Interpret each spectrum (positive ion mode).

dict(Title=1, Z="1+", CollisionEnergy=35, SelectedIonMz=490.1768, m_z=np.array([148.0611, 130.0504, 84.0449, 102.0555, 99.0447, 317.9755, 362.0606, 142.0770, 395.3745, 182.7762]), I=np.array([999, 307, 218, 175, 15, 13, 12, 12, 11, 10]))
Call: Probably not a sample metabolite as such: magnesium adduct ion, MgC17H30N4O11+. Retention 6.1 min.

dict(Title=2, Z="1+", CollisionEnergy=35, SelectedIonMz=348.0704, m_z=np.array([136.0625, 97.0290, 348.0719]), I=np.array([999, 60, 43]), label=["C5H6N5+", "C5H5O2+", "C10H15N5O7P+ precursor"])
Call: [M+H]+ of C10H14N5O7P; a weak lead is adenosine 5'-monophosphate, Nc1ncnc2c1ncn2C1OC(COP(=O)(O)O)C(O)C1O or something close to it. Retention 6.1 min.
Structure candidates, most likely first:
adenosine 5'-monophosphate, Nc1ncnc2c1ncn2C1OC(COP(=O)(O)O)C(O)C1O as [M+H]+ (0.43)
2'-Adenylic acid, Nc1ncnc2c1ncn2C1OC(CO)C(O)C1OP(=O)(O)O as [M+H]+ (0.10)
3'-AMP, Nc1ncnc2c1ncn2C1OC(CO)C(OP(=O)(O)O)C1O as [M+H]+ (0.04)
Alpha-adenosine monophosphate, Nc1ncnc2ncn(C3OC(COP(=O)(O)O)C(O)C3O)c12 as [M+H]+ (0.03)
Nc1ncnc2c1ncn2C1OC(CO)C(O[P+](O)(O)O)C1O as [M]+ (0.03)
none of these (0.37)

dict(Title=3, CollisionEnergy=35, SelectedIonMz=84.0446, m_z=np.array([84.0449, 56.0497, 69.5085, 64.2910, 56.2169]), I=np.array([999, 931, 196, 189, 175]), label=["C4H6NO+ precursor", "C3H6N+", "", "", ""])
Call: Ion formula C4H6NO+; adduct and structure open. Possibly formed in the source. Retention 6.2 min.

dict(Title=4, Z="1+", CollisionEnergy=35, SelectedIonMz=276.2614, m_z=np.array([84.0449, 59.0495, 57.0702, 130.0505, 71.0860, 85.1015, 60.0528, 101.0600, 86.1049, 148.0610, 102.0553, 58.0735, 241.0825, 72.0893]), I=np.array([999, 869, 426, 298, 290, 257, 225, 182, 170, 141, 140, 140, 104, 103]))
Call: Ion formula C16H35O3+; adduct and structure open. The selected precursor is its M+1 isotope peak. Retention 6.2 min.

dict(Title=5, Z="1+", CollisionEnergy=35, SelectedIonMz=332.0755, m_z=np.array([136.0624, 81.0339, 70.0654, 84.1024, 296.9619, 133.8880, 283.9026, 264.2595, 271.8235, 271.8884]), I=np.array([999, 163, 56, 19, 18, 18, 18, 16, 16, 15]), label=["C5H6N5+ protonated adenine", "C5H5O+", "C4H8N+", "", "", "", "", "", "", ""])
Call: [M+H]+ of C10H14N5O6P, probably Deoxyadenosine monophosphate, Nc1ncnc2c1ncn2C1CC(O)C(COP(=O)(O)O)O1. Retention 6.2 min.
Structure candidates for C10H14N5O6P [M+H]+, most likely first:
Deoxyadenosine monophosphate, Nc1ncnc2c1ncn2C1CC(O)C(COP(=O)(O)O)O1 (0.88)
none of these (0.12)

dict(Title=6, Z="1+", CollisionEnergy=35, SelectedIonMz=235.0925, m_z=np.array([84.0449, 106.0504, 60.0448, 217.0828, 102.0555, 199.0721, 88.0398, 126.0556, 56.0499, 171.0772, 148.0610, 101.0602, 116.0346, 130.0502]), I=np.array([999, 613, 351, 236, 154, 98, 74, 64, 56, 51, 49, 43, 39, 35]), label=["C4H6NO+", "C3H8NO3+", "C2H6NO+", "C8H13N2O5+", "C4H8NO2+", "C8H11N2O4+", "C3H6NO2+", "C6H8NO2+", "C3H6N+", "C7H11N2O3+", "C5H10NO4+", "C5H9O2+", "", ""])
Call: [M+H]+ of C8H14N2O6; a weak lead is H-glu-ser-oh, NC(CCC(=O)O)C(=O)NC(CO)C(=O)O or something close to it. Likely class: Carboxylic acids and derivatives. Retention 6.2 min.
Structure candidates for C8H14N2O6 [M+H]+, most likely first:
H-glu-ser-oh, NC(CCC(=O)O)C(=O)NC(CO)C(=O)O (0.70)
NC(CCC(=O)NC(CO)C(=O)O)C(=O)O (0.03)
none of these (0.27)

dict(Title=7, Z="1+", CollisionEnergy=35, SelectedIonMz=217.0819, m_z=np.array([70.0656, 158.0819, 84.0449, 106.0505, 60.0448, 116.0713, 115.0872, 157.0977, 175.1197, 71.0496, 200.1035, 72.0812, 112.0761, 112.0873]), I=np.array([999, 515, 466, 304, 284, 253, 206, 182, 180, 179, 166, 162, 143, 112]), label=["C4H8N+", "C7H12NO3+", "C4H6NO+", "C3H8NO3+", "C2H6NO+", "C5H10NO2+", "C5H11N2O+", "", "", "C4H7O+", "", "C4H10N+", "C6H10NO+", ""])
Call: Ion C8H13N2O5+, likely [M+H]+ of C8H12N2O5; structure open. Likely class: Carboxylic acids and derivatives. Retention 6.2 min.
Structure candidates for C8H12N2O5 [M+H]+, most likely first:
O=C1CCC(C(=O)NC(CO)C(=O)O)N1 (0.34)
none of these (0.66)

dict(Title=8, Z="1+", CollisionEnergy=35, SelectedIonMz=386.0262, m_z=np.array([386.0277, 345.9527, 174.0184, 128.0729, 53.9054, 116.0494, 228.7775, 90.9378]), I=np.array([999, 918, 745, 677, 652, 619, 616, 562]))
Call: Ion formula C10H14KN5O7P+; adduct and structure open. Another ion of the same compound would help confirm this. Much of the strong signal is not assigned to this ion. Retention 6.2 min.

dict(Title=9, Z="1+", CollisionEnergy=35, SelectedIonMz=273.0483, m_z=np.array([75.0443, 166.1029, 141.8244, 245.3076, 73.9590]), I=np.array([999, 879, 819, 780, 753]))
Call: Ion formula C8H14KN2O6+; adduct and structure open. Another ion of the same compound would help confirm this. Much of the strong signal is not assigned to this ion. Retention 6.2 min.

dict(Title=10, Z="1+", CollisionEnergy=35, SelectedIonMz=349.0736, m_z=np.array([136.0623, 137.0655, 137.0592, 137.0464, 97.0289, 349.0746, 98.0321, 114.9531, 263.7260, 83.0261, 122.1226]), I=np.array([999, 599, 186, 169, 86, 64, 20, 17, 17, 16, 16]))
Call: [M+H]+ of C10H14N5O7P; a weak lead is adenosine 5'-monophosphate, Nc1ncnc2c1ncn2C1OC(COP(=O)(O)O)C(O)C1O or something close to it. The selected precursor is its M+1 isotope peak. Retention 6.2 min.

dict(Title=11, CollisionEnergy=35, SelectedIonMz=358.2700, m_z=np.array([358.2720, 114.0918, 116.0532, 228.1599, 88.0219, 180.9666, 96.0809, 245.1871, 237.0024, 85.0397, 82.0329, 82.0381, 57.0624, 55.9145]), I=np.array([999, 611, 428, 345, 153, 140, 132, 130, 113, 105, 104, 101, 101, 98]), label=["C18H36N3O4+ precursor", "C6H12NO+", "", "C12H22NO3+", "", "", "C6H10N+", "C12H25N2O3+", "", "C3H5N2O+", "", "", "", ""])
Call: Tentative composition C18H36N3O4+. Retention 6.2 min.

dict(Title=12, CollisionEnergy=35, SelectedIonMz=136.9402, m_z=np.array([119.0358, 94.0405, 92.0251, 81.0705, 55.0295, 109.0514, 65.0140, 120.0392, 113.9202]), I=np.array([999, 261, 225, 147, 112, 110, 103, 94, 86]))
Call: No formula scored well. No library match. Retention 6.2 min.

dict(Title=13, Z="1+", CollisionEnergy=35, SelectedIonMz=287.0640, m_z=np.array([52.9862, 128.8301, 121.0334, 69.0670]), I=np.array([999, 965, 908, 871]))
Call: Ion formula C9H16KN2O6+; adduct and structure open. Another ion of the same compound would help confirm this. Much of the strong signal is not assigned to this ion. Retention 6.2 min.

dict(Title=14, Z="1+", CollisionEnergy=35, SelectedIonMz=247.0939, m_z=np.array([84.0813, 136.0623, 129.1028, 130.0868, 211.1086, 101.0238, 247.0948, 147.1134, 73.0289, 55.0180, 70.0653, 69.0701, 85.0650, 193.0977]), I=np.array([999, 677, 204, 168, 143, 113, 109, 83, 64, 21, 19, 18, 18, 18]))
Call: Ion formula C10H11N6O2+; adduct and structure open. A better scan would help confirm this. The spectrum may be mixed. Retention 6.2 min.

dict(Title=15, CollisionEnergy=35, SelectedIonMz=277.1031, m_z=np.array([84.0449, 130.0505, 148.0609, 102.0555, 59.0495, 57.0701, 71.0858, 241.0825, 259.0936, 277.1044, 214.0720, 60.0527, 70.0655, 85.1017]), I=np.array([999, 400, 340, 210, 185, 93, 72, 68, 66, 55, 49, 41, 39, 38]), label=["C4H6NO+", "C5H8NO3+", "C5H10NO4+", "C4H8NO2+", "C3H7O+", "C4H9+", "C5H11+", "C10H13N2O5+", "C10H15N2O6+", "C10H17N2O7+ precursor", "C9H12NO5+", "", "", ""])
Call: [M+H]+ of C10H16N2O7, probably .gamma.-Glutamyl-L-glutamic Acid, NC(CCC(=O)NC(CCC(=O)O)C(=O)O)C(=O)O. Likely class: Carboxylic acids and derivatives. Retention 6.2 min.
Structure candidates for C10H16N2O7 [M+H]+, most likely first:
.gamma.-Glutamyl-L-glutamic Acid, NC(CCC(=O)NC(CCC(=O)O)C(=O)O)C(=O)O (0.80)
Glu-glu, NC(CCC(=O)O)C(=O)NC(CCC(=O)O)C(=O)O (0.05)
none of these (0.15)

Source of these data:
Source: Vibrio cholerae
Mass spectrometer: Thermo Fusion Orbitrap
This injection: method: hilic pos; strain: N16961 background; material: bacterial cells; sample source: Bacterial origin; factor: mutanat
Data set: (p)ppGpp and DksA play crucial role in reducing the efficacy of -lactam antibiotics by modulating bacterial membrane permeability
